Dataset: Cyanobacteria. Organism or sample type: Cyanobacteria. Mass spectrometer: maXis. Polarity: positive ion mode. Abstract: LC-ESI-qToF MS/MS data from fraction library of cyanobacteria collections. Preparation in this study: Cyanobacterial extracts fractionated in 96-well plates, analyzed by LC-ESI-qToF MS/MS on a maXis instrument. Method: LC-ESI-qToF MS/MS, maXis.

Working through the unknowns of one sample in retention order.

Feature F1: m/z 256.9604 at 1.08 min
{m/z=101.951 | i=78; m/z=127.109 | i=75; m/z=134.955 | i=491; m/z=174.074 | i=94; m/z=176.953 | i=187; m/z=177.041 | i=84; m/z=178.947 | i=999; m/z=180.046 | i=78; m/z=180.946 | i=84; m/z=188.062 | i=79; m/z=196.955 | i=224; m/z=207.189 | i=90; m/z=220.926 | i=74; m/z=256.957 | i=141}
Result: Reads as inorganic or metal-containing ion. A better scan would help confirm this. Estimated probability 0.75.

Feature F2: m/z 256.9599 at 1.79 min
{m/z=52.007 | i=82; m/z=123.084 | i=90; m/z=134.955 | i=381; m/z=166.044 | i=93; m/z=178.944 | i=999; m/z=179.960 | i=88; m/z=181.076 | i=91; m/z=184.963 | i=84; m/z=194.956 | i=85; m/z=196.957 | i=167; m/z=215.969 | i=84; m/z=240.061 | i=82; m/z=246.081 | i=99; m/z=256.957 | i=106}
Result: Reads as inorganic or metal-containing ion. A better scan would help confirm this. Estimated probability 0.77.

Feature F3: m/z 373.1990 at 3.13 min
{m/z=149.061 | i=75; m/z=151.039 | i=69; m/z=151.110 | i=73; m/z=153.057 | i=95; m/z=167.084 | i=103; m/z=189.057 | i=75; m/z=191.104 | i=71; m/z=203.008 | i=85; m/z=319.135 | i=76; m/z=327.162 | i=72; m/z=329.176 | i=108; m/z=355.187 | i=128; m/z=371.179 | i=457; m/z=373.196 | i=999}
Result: Best ion formula, uncertain: C20H30NaO5+.

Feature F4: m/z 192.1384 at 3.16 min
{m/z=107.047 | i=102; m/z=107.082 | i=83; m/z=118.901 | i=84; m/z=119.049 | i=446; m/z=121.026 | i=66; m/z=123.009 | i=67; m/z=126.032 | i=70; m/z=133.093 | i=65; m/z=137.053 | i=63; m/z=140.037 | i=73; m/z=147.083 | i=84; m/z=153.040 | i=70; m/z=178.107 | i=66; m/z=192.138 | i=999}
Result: Best ion formula, uncertain: C12H18NO+.

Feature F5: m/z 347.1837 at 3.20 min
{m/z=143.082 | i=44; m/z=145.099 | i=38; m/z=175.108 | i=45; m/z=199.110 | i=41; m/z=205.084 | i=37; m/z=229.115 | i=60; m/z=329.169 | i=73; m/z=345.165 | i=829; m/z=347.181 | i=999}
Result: Best ion formula, uncertain: C18H28NaO5+. This ion alone may not settle the call.

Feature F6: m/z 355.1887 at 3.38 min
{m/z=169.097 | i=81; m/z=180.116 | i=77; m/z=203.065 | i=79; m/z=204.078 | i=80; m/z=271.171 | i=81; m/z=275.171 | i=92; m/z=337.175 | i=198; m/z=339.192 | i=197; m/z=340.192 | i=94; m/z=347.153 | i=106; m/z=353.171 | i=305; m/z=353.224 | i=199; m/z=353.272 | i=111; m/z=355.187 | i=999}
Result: Best ion formula, uncertain: C20H28NaO4+. A better scan would help confirm this.

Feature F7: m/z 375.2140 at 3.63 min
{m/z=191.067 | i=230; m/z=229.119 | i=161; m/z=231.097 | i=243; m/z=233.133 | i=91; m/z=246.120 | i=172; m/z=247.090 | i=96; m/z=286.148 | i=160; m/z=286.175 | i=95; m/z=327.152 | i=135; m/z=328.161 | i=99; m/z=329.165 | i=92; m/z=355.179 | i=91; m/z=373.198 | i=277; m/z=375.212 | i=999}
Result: Best ion formula, uncertain: C20H32NaO5+. A better scan would help confirm this.

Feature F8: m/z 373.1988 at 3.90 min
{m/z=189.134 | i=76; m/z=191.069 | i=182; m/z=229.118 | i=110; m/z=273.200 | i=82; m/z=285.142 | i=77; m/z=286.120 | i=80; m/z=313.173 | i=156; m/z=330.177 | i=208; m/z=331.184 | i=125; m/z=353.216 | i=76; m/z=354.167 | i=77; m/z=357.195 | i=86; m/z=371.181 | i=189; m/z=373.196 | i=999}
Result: Best ion formula, uncertain: C20H30NaO5+. A better scan would help confirm this.

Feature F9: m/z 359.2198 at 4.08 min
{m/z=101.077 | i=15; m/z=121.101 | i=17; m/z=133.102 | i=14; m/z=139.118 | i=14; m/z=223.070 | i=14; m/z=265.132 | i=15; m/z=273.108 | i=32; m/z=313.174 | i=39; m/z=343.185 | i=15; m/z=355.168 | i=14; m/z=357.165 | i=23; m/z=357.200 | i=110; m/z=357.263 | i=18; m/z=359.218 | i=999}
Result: Best ion formula, uncertain: C20H32NaO4+.

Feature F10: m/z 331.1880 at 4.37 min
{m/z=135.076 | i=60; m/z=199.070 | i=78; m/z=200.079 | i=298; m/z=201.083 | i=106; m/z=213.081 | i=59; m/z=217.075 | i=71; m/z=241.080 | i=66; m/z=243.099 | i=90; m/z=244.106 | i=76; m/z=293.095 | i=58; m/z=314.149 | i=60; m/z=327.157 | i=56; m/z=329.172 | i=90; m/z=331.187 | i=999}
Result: Best ion formula, uncertain: C18H28NaO4+. A better scan would help confirm this.

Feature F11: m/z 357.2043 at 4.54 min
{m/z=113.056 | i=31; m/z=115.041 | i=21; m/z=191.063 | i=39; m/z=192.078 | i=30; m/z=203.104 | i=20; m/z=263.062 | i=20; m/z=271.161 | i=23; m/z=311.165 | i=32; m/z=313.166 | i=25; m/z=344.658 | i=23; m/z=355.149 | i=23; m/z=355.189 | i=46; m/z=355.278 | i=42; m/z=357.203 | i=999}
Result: Best ion formula, uncertain: C20H30NaO4+.

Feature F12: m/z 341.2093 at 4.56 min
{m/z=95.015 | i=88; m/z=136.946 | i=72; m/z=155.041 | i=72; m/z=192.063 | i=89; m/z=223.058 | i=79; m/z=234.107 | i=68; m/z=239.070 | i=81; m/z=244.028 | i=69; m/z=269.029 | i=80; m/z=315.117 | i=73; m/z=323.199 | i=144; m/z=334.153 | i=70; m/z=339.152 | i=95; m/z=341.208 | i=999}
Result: Best ion formula, uncertain: C22H29O3+. A better scan would help confirm this.

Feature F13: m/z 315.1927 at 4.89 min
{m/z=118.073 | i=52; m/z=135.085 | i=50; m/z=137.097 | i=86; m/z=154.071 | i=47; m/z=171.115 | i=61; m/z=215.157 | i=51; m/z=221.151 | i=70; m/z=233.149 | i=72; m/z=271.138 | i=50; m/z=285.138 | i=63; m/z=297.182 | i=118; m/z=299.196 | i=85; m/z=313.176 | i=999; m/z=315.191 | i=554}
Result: Best ion formula, uncertain: C18H28NaO3+. This ion alone may not settle the call.

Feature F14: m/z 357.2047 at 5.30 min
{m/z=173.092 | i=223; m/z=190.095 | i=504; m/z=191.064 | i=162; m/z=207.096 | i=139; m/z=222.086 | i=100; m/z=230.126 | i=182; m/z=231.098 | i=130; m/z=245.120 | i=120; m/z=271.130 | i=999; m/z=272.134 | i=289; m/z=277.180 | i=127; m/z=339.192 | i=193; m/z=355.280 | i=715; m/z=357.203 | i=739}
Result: Best ion formula, uncertain: C20H30NaO4+. A better scan would help confirm this. Estimated probability 0.71.
Annotated peaks: 173.092 = C10H14NaO+; 231.098 = C12H16NaO3+; 245.120 = C15H17O3+; 339.192 = C20H28NaO3+ loss of H2O; 357.203 = C20H30NaO4+ precursor

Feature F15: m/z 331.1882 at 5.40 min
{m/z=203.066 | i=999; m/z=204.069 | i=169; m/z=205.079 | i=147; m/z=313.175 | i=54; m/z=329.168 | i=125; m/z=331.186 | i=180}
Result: Best ion formula, uncertain: C20H27O4+. A better scan would help confirm this. Some main peaks are unassigned, so the spectrum may be mixed.

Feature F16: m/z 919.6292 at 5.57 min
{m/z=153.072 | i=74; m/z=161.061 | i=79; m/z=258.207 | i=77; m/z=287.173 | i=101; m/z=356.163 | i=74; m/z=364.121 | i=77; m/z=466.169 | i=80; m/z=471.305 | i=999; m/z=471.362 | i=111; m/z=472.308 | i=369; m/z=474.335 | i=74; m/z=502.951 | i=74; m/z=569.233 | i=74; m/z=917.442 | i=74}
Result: The ion is C54H88NaO10+. A better scan would help confirm this. Estimated probability 0.92.
Chance of each structure for C27H44O5 [2M+Na]+: CC(=CCCC(C)C1CCC2C3C(O)CC4CC(O)CCC4(C)C3CC(O)C12C)C(=O)O 18%; none of these 82%
Annotated peaks: 161.061 = C10H9O2+; 569.233 = C29H38NaO10+

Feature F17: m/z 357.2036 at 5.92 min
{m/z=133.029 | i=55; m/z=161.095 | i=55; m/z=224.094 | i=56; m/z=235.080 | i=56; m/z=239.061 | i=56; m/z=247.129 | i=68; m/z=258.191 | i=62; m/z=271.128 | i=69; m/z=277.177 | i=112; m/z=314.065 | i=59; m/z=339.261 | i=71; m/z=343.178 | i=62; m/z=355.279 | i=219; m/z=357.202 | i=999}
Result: Best ion formula, uncertain: C20H30NaO4+. A better scan would help confirm this.

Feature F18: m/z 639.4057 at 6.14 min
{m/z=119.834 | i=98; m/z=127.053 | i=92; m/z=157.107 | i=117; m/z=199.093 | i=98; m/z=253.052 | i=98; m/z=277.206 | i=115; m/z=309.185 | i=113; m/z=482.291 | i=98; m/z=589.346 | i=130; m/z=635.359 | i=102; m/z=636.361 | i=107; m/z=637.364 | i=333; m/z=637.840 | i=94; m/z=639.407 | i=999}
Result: Best ion formula, uncertain: C33H60NaO10+. This ion alone may not settle the call.

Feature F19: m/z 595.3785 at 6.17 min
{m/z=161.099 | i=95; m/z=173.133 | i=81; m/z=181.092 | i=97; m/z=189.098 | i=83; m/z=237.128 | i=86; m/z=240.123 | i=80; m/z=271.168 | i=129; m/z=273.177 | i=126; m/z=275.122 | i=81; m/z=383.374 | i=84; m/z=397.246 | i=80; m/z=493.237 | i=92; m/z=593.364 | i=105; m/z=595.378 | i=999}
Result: Best ion formula, uncertain: C31H56NaO9+. This ion alone may not settle the call.

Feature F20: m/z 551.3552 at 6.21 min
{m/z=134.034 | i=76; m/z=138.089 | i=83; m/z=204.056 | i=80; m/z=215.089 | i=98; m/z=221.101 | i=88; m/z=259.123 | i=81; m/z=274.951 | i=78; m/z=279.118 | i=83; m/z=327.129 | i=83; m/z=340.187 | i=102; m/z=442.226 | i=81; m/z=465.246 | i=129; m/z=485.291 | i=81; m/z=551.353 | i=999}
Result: Best ion formula, uncertain: C29H52NaO8+. This ion alone may not settle the call.

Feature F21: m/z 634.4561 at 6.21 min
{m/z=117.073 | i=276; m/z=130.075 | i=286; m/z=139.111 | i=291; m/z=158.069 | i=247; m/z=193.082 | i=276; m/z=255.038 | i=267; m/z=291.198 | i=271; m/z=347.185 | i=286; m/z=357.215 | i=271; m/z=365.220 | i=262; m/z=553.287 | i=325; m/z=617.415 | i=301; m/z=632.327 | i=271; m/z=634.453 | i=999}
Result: Best ion formula, uncertain: C33H64NO10+. A better scan would help confirm this.

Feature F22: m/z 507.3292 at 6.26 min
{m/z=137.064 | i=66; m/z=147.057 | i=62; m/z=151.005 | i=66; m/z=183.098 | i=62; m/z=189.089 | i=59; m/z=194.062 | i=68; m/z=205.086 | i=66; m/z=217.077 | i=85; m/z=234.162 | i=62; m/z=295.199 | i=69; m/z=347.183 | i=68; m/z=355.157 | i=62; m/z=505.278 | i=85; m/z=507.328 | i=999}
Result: Best ion formula, uncertain: C29H47O7+. A better scan would help confirm this.

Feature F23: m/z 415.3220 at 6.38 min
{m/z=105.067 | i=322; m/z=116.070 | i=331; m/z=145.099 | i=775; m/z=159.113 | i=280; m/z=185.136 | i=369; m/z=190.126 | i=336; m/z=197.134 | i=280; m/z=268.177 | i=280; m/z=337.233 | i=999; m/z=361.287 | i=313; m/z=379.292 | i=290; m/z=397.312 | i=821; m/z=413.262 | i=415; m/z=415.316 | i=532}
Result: Best ion formula, uncertain: C27H43O3+. Some main peaks are unassigned, so the spectrum may be mixed.

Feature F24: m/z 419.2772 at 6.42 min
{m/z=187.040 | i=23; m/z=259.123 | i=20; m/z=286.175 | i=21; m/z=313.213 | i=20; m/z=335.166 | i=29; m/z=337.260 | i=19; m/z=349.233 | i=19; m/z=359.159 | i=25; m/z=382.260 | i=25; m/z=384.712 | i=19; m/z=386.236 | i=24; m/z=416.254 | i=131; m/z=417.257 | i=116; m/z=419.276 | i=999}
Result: The ion is C23H40NaO5+. This ion alone may not settle the call.

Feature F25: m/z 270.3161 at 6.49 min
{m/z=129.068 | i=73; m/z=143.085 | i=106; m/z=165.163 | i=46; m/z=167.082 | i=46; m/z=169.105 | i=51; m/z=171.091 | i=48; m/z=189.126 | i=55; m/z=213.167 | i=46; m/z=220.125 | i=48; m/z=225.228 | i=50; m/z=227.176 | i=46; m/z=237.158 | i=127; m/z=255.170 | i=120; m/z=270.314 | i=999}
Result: Best ion formula, uncertain: C18H40N+.

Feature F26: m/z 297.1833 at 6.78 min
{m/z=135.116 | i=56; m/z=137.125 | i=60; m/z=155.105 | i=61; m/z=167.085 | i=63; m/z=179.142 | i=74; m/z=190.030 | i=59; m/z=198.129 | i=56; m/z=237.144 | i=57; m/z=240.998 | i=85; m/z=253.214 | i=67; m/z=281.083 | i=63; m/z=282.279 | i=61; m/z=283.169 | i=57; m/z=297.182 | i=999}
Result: Best ion formula, uncertain: C18H26NaO2+. This ion alone may not settle the call.

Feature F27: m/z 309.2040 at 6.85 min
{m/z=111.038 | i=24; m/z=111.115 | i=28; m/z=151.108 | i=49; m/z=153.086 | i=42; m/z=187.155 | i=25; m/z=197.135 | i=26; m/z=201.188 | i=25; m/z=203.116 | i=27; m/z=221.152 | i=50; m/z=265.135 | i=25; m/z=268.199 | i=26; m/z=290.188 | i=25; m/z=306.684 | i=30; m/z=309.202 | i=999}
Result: The ion is C16H30NaO4+. A better scan would help confirm this.

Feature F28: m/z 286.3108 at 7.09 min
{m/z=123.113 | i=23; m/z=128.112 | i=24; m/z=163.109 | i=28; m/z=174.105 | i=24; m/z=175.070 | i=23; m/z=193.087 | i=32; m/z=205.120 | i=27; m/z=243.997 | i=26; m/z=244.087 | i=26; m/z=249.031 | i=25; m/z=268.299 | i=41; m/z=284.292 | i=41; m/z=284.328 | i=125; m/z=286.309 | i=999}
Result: Best ion formula, uncertain: C18H40NO+.

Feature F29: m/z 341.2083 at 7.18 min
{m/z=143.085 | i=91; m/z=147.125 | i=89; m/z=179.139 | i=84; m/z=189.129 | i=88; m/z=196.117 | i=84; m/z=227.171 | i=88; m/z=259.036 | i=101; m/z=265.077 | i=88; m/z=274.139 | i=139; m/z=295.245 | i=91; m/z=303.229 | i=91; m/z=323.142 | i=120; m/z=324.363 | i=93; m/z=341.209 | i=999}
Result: Best ion formula, uncertain: C20H30NaO3+. This ion alone may not settle the call.
